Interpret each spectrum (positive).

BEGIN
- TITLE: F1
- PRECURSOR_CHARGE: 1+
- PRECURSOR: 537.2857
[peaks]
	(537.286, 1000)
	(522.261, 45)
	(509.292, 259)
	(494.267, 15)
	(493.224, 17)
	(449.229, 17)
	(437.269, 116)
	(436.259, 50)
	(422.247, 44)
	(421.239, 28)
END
Ion C33H37N4O3+, likely [M+H]+ of C33H36N4O3; structure open. Likely class: Tetrapyrroles and derivatives. tR 6.4 min.
Ranked candidates for C33H36N4O3 [M+H]+: C=Cc1c(C)c2[nH]c1=CC1=NC(=Cc3[nH]c4c(c3C)C(=O)OC(=O)C4C3N=C(C=2)C(C)C3CCC)C(CC)=C1C: 14%; C=Cc1c(C)c2cc3nc(c(C)c4nc(cc5[nH]c(cc1[nH]2)c(C)c5CC)C(C)=C4)C(CCC(=O)OC=O)C3C: 10%; C=Cc1c2[nH]c(c1C)C=C1NC(=C3CC(=O)OC(=O)c4c3[nH]c(c4C)C=c3[nH]c(c(C)c3CC)=C2)C(CC)C1C: 4%; other: 72%
Annotated peaks: 421.239 C28H29N4+ (C5H8O3 lost); 422.247 C28H30N4+•; 493.224 C30H29N4O3+ (C3H8 lost); 509.292 C32H37N4O2+ (CO lost); 537.286 precursor

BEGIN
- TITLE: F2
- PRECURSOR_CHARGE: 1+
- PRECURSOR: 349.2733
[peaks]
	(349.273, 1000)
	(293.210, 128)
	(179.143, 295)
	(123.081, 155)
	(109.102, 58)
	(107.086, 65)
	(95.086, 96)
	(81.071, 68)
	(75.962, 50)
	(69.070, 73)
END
Ion C22H37O3+, likely [M+H]+ of C22H36O3; structure open. This scan alone may not settle the call. tR 6.5 min.
Ranked candidates for C22H36O3 [M+H]+: 12,15-Epoxy-13,14-dimethyleicosa-10,12,14-trienoic acid, CCCCCc1oc(C=CCCCCCCCCC(=O)O)c(C)c1C: 45%; 10-(4-octylfuran-3-yl)dec-8-enoic acid, CCCCCCCCc1cocc1CC=CCCCCCCC(=O)O: 4%; other: 51%
Annotated peaks: 69.070 C5H9+; 81.071 C6H9+; 95.086 C7H11+; 107.086 C8H11+; 109.102 C8H13+; 123.081 C8H11O+; 179.143 C12H19O+ (C10H18O2 lost); 349.273 precursor

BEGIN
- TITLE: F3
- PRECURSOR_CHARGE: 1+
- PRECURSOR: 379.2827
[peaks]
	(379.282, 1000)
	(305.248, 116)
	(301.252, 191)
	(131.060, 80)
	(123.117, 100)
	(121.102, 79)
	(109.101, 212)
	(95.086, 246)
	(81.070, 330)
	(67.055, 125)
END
By mass alone: 123.117 C9H15+, 121.102 C9H13+, 109.101 C8H13+, 95.086 C7H11+, 81.070 C6H9+, 67.055 C5H7+. Formula: undetermined. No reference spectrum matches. tR 6.2 min.

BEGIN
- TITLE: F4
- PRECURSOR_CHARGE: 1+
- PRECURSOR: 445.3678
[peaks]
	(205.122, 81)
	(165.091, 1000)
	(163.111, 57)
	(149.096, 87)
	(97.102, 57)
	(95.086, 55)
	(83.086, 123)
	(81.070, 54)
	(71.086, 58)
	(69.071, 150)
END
Ion C29H49O3+, likely [M+H]+ of C29H48O3; structure open. Likely class: Prenol lipids. tR 6.7 min.
Ranked candidates for C29H48O3 [M+H]+: Cc1c(C)c2c(c(C)c1O)CC(=O)C(C)(CCCC(C)CCCC(C)CCCC(C)C)O2: 13%; Cc1c(C)c2c(c(C)c1O)CCC(C)(CCCC(C)CCCC(C)CCCC1(C)CO1)O2 (in silico): 3%; other: 84%
Annotated peaks: 69.071 C5H9+; 71.086 C5H11+; 81.070 C6H9+; 83.086 C6H11+; 95.086 C7H11+; 97.102 C7H13+; 149.096 C10H13O+; 165.091 C10H13O2+; 205.122 C13H17O2+

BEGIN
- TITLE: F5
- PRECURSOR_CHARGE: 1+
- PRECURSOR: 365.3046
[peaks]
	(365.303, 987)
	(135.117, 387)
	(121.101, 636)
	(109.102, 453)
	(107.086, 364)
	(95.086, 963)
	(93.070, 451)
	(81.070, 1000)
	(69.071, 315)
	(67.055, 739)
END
By mass alone: 135.117 C10H15+, 121.101 C9H13+, 109.102 C8H13+, 107.086 C8H11+, 95.086 C7H11+, 93.070 C7H9+, 81.070 C6H9+. Formula: undetermined. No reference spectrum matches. tR 6.3 min.

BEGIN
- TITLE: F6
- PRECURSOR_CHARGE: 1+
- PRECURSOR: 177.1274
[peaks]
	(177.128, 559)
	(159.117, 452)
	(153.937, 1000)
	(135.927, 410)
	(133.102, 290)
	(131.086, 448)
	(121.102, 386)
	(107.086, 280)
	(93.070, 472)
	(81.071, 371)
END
The ion is C12H17O+. tR 6.5 min.
Annotated peaks: 81.071 C6H9+ (C6H8O lost); 93.070 C7H9+ (C5H8O lost); 107.086 C8H11+ (C4H6O lost); 121.102 C9H13+ (C3H4O lost); 131.086 C10H11+ (C2H6O lost); 133.102 C10H13+ (C2H4O lost); 159.117 C12H15+ (H2O lost); 177.128 precursor

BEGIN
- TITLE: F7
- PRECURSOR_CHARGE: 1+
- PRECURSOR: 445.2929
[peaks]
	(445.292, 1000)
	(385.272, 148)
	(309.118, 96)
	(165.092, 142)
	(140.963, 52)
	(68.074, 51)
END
Tentative composition C25H42NaO5+. tR 6.9 min.
Annotated peaks: 165.092 C10H13O2+; 385.272 C23H38NaO3+ (C2H4O2 lost); 445.292 precursor

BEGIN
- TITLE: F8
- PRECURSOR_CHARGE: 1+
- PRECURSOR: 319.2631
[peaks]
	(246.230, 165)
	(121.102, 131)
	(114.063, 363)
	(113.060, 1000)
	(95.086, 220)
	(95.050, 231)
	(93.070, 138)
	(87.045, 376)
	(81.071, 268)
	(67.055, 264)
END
Tentatively the lipid FA 20:4 methyl ester (C21H34O2, [M+H]+). tR 6.4 min.
Annotated peaks: 67.055 C5H7+; 81.071 C6H9+; 87.045 C4H7O2+; 93.070 C7H9+; 95.050 C6H7O+; 95.086 C7H11+; 113.060 C6H9O2+; 121.102 C9H13+ (C12H22O2 lost)

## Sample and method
Organism or sample type: Homo sapiens
Mass spectrometer: Q Exactive
This injection: time: visit T3; method: C18 reverse phase, ESI positive, Q Exactive; extract: methanol-water (1:1); material: feces; treatment: anti-inflammatory diet; clinical group: rheumatoid arthritis
Dataset: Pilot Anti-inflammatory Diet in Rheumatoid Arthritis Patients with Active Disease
